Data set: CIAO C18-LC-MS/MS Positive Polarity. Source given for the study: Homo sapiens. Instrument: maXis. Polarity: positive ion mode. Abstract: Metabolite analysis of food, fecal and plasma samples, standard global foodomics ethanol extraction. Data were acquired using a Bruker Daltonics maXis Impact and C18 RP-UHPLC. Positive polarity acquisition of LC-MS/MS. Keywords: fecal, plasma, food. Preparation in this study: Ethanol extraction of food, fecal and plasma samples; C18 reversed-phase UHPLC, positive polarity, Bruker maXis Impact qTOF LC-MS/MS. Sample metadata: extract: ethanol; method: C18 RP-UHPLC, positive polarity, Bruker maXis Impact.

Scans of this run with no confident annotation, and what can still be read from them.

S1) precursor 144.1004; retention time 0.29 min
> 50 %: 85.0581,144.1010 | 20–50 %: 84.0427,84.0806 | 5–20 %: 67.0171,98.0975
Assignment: Ion formula C7H14NO2+; adduct and structure open.

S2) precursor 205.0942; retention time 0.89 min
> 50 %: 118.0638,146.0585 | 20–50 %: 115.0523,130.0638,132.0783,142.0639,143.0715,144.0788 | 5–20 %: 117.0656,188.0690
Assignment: Low-mass fragments fit 142.0639 C10H8N+, 130.0638 C9H8N+, 118.0638 C8H8N+. Often a marker: 130.0638 (indole methylene); isomers are possible. No formula scored well. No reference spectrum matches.

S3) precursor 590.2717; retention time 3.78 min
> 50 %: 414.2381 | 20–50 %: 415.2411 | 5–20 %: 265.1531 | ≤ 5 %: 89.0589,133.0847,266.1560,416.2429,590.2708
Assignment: Tentatively Cc1cccc(C)c1NC(=O)CN1CCN(CC(O)COc2ccccc2OC2OC(C(=O)O)C(O)C(O)C2O)CC1 or a related isomer (C29H39N3O10, [M+H]+). Estimated probability 0.61.
Peak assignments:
  265.1531 = C14H21N2O3+
  590.2708 = precursor
Possible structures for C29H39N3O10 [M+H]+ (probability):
  Cc1cccc(C)c1NC(=O)CN1CCN(CC(O)COc2ccccc2OC2OC(C(=O)O)C(O)C(O)C2O)CC1: 0.61
  Cc1cccc(C)c1NC(=O)CN1CCN(CC(COc2ccccc2O)OC2OC(C(=O)O)C(O)C(O)C2O)CC1 (in silico): 0.03
  other: 0.36

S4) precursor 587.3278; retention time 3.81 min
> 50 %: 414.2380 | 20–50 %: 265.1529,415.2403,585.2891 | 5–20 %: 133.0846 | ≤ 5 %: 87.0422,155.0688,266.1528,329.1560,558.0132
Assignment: Tentative composition C26H51O14+. A better scan would help confirm this. Much of the strong signal is not assigned to this ion.

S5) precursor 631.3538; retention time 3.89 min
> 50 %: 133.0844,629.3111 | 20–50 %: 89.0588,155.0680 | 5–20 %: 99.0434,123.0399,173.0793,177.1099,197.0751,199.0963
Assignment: Tentative composition C28H55O15+. Estimated probability 0.74.
Peak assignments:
  89.0588 = C4H9O2+
  99.0434 = C5H7O2+
  133.0844 = C6H13O3+
  155.0680 = C8H11O3+
  173.0793 = C8H13O4+
  177.1099 = C8H17O4+
  199.0963 = C10H15O4+

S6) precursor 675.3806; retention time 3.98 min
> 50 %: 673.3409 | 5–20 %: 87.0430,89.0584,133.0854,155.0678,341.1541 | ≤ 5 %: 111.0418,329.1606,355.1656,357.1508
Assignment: Tentative composition C30H59O16+. A better scan would help confirm this. Much of the strong signal is not assigned to this ion.

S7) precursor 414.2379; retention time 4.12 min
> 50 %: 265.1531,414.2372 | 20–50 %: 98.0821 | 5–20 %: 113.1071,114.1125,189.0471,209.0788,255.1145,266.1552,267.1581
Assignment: Likely Cc1cccc(C)c1NC(=O)CN1CCN(CC(O)COc2ccccc2O)CC1 or a close isomer (C23H31N3O4, [M+H]+). Estimated probability 0.88.
Peak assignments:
  113.1071 = C6H13N2+
  265.1531 = C14H21N2O3+
  414.2372 = precursor
Possible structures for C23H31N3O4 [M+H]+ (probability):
  Cc1cccc(C)c1NC(=O)CN1CCN(CC(O)COc2ccccc2O)CC1: 0.30
  Cc1cccc(C)c1NC(=O)CN1CCN(CC(O)COc2ccc(O)cc2)CC1 (in silico): 0.11
  other: 0.59

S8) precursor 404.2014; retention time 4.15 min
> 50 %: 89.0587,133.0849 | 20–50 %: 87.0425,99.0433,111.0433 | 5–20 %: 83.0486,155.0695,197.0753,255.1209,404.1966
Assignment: Low-mass fragments fit 89.0587 C4H9O2+, 87.0425 C4H7O2+. Often a marker: 89.0587 (polyethylene glycol unit); isomers are possible. No formula scored well. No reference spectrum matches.

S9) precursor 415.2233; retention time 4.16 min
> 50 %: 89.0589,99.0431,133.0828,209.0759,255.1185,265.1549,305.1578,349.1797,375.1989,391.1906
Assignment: Low-mass fragments fit 89.0589 C4H9O2+. Often a marker: 89.0589 (polyethylene glycol unit); isomers are possible. No formula scored well. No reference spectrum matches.

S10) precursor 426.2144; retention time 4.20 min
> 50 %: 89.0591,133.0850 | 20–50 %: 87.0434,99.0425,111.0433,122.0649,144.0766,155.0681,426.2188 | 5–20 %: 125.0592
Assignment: Low-mass fragments fit 89.0591 C4H9O2+, 87.0434 C4H7O2+. Often a marker: 89.0591 (polyethylene glycol unit); isomers are possible. No formula scored well. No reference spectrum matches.

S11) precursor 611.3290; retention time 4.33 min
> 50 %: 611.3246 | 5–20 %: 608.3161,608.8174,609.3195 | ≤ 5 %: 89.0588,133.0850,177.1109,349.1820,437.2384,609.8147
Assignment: Low-mass fragments fit 89.0588 C4H9O2+. Often a marker: 89.0588 (polyethylene glycol unit); isomers are possible. No formula scored well. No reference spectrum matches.

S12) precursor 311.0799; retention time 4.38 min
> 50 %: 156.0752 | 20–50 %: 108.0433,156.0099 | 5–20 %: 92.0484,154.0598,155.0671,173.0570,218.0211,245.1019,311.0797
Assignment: [M+H]+ of C12H14N4O4S, probably Sulfadimethoxine, COc1cc(NS(=O)(=O)c2ccc(N)cc2)nc(OC)n1. Likely class: Benzene and substituted derivatives. Estimated probability 0.79.
Peak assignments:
  92.0484 = C6H6N+ from *c1ccc(N)cc1
  108.0433 = C6H6NO+
  154.0598 = C6H8N3O2+ from *Nc1cc(OC)nc(OC)n1
  156.0099 = C6H6NO2S+ from *S(=O)(=O)c1ccc(N)cc1
  156.0752 = C6H10N3O2+ from *Nc1cc(OC)nc(OC)n1
  218.0211 = C6H8N3O4S+ from *S(=O)(=O)Nc1cc(OC)nc(OC)n1
  245.1019 = C12H13N4O2+ (loss of H2O2S)
  311.0797 = precursor
Possible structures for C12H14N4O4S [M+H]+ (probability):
  Sulfadimethoxine, COc1cc(NS(=O)(=O)c2ccc(N)cc2)nc(OC)n1: 0.79
  sulphamoprine, COc1cc(OC)nc(NS(=O)(=O)c2ccc(N)cc2)n1: 0.09
  Sulfadoxine, COc1ncnc(NS(=O)(=O)c2ccc(N)cc2)c1OC: 0.05
  other: 0.07

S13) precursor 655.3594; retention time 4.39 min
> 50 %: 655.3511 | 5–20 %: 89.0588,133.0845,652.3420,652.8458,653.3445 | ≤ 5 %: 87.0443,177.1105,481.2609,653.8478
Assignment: Low-mass fragments fit 89.0588 C4H9O2+, 87.0443 C4H7O2+. Often a marker: 89.0588 (polyethylene glycol unit); isomers are possible. No formula scored well. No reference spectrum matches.

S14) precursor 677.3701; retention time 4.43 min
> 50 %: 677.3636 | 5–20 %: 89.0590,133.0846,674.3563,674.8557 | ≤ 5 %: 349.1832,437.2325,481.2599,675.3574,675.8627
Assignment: Low-mass fragments fit 89.0590 C4H9O2+. Often a marker: 89.0590 (polyethylene glycol unit); isomers are possible. No formula scored well. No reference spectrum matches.

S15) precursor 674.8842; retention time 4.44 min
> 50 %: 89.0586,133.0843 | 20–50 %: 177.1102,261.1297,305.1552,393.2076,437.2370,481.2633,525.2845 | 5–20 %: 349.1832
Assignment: Low-mass fragments fit 89.0586 C4H9O2+. Often a marker: 89.0586 (polyethylene glycol unit); isomers are possible. No formula scored well. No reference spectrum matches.
